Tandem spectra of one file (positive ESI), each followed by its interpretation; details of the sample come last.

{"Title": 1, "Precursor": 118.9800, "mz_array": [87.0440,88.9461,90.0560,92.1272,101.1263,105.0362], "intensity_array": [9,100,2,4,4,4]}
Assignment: Likely inorganic or metal-containing ion. Retention time: 10.3 min.

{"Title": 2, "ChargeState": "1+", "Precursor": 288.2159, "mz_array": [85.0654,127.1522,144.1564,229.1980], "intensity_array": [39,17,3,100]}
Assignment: Tentative composition C15H30NO4+. This scan alone may not settle the call. Much of the strong signal is not assigned to this ion. Retention time: 10.3 min.

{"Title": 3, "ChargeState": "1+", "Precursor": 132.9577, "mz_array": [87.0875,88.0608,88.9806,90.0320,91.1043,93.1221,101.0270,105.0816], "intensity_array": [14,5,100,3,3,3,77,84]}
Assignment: Likely inorganic or metal-containing ion. This scan alone may not settle the call. Retention time: 10.3 min.

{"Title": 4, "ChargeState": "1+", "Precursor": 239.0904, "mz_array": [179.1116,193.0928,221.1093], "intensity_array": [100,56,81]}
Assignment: Ion formula C12H15O5+; adduct and structure open. This scan alone may not settle the call. Much of the strong signal is not assigned to this ion. Retention time: 10.3 min.

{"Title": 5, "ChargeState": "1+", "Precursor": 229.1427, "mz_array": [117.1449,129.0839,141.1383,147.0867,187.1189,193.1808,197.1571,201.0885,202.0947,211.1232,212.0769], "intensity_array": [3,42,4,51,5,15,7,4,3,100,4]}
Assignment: Tentative composition C12H21O4+. This scan alone may not settle the call. Much of the strong signal is not assigned to this ion. Retention time: 10.3 min.

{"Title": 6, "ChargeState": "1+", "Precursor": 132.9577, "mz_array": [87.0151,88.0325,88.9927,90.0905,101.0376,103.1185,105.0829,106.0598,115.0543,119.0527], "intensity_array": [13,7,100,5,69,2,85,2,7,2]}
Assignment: Likely inorganic or metal-containing ion. This scan alone may not settle the call. Retention time: 10.3 min.

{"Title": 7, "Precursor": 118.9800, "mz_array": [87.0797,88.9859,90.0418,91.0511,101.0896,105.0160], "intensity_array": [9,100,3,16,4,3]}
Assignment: Likely inorganic or metal-containing ion. This scan alone may not settle the call. Retention time: 10.3 min.

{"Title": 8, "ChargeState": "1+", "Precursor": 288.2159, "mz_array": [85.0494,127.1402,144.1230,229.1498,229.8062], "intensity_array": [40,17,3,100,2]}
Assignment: Tentative composition C15H30NO4+. This scan alone may not settle the call. Much of the strong signal is not assigned to this ion. Retention time: 10.3 min.

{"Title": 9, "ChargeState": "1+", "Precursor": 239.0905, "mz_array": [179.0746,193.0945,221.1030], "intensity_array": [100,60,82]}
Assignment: Tentative composition C12H15O5+. This scan alone may not settle the call. Much of the strong signal is not assigned to this ion. Retention time: 10.4 min.

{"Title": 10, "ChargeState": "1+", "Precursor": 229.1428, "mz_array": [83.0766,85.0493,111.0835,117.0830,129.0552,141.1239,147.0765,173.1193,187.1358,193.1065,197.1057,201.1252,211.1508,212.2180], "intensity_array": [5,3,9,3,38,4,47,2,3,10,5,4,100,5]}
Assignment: Tentative composition C12H21O4+. This scan alone may not settle the call. Much of the strong signal is not assigned to this ion. Retention time: 10.4 min.

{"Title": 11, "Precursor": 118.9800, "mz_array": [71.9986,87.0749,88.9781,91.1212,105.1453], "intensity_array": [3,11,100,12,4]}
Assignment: Likely inorganic or metal-containing ion. This scan alone may not settle the call. Retention time: 10.4 min.

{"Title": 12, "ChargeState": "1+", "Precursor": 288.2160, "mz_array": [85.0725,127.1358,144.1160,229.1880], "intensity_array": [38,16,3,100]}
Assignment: Ion formula C15H30NO4+; adduct and structure open. This scan alone may not settle the call. Much of the strong signal is not assigned to this ion. Retention time: 10.4 min.

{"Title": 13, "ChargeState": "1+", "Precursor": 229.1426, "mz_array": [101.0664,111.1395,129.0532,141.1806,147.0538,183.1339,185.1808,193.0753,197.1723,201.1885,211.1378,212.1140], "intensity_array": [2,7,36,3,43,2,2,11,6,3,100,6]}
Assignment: Tentative composition C12H21O4+. This scan alone may not settle the call. Much of the strong signal is not assigned to this ion. Retention time: 10.4 min.

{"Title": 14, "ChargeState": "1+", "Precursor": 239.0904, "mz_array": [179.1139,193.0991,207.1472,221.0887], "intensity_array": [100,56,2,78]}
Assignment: Tentative composition C12H15O5+. This scan alone may not settle the call. Much of the strong signal is not assigned to this ion. Retention time: 10.4 min.

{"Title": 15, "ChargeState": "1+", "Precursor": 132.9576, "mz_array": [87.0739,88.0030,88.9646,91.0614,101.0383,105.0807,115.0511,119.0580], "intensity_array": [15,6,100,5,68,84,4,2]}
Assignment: Likely inorganic or metal-containing ion. This scan alone may not settle the call. Retention time: 10.4 min.

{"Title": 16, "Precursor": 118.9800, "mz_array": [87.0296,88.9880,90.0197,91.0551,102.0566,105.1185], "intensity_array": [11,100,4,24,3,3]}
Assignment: Likely inorganic or metal-containing ion. This scan alone may not settle the call. Retention time: 10.4 min.

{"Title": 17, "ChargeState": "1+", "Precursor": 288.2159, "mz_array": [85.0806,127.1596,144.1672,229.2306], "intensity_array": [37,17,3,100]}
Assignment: Ion formula C15H30NO4+; adduct and structure open. This scan alone may not settle the call. Much of the strong signal is not assigned to this ion. Retention time: 10.4 min.

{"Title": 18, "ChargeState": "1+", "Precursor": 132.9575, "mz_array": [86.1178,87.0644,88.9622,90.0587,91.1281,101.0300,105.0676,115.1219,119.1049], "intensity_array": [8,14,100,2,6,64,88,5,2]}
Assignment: Likely inorganic or metal-containing ion. This scan alone may not settle the call. Retention time: 10.4 min.

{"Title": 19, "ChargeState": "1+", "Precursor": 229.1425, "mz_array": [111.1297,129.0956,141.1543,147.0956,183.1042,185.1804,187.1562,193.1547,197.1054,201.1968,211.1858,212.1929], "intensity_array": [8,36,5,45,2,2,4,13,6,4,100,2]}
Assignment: Tentative composition C12H21O4+. This scan alone may not settle the call. Much of the strong signal is not assigned to this ion. Retention time: 10.4 min.

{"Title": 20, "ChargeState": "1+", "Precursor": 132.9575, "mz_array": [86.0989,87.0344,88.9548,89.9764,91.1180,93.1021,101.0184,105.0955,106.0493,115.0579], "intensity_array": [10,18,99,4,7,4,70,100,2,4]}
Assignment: Likely inorganic or metal-containing ion. This scan alone may not settle the call. Retention time: 10.4 min.

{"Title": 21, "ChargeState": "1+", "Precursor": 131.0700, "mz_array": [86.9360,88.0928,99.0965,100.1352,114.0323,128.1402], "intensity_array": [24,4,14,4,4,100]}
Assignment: Tentative composition C6H11O3+. Much of the strong signal is not assigned to this ion. Retention time: 10.5 min.

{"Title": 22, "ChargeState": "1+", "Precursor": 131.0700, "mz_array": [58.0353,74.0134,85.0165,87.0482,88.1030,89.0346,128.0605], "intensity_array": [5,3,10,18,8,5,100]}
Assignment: Tentative composition C6H11O3+. This scan alone may not settle the call. Much of the strong signal is not assigned to this ion. Retention time: 10.5 min.

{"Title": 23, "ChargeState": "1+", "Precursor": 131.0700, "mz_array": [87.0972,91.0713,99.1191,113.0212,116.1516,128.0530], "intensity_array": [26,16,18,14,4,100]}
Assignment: Tentative composition C6H11O3+. Much of the strong signal is not assigned to this ion. Retention time: 10.5 min.

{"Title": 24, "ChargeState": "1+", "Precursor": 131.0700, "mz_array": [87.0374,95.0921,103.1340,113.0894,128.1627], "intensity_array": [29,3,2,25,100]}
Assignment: Tentative composition C6H11O3+. Much of the strong signal is not assigned to this ion. Retention time: 10.5 min.

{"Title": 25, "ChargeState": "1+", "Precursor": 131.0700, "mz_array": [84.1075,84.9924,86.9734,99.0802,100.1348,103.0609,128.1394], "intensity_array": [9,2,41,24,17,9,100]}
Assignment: Tentative composition C6H11O3+. Much of the strong signal is not assigned to this ion. Retention time: 10.6 min.

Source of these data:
Organism: Homo sapiens
Instrument: LTQ Orbitrap Velos (Thermo Scientific)
Study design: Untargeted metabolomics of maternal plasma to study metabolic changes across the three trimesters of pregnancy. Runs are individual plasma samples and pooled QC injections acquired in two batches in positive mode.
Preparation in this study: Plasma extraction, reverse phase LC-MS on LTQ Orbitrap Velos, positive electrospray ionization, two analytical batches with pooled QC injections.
Material: maternal plasma
Study: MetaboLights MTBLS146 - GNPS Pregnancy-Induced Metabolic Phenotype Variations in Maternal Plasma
Keywords: Homo sapiens
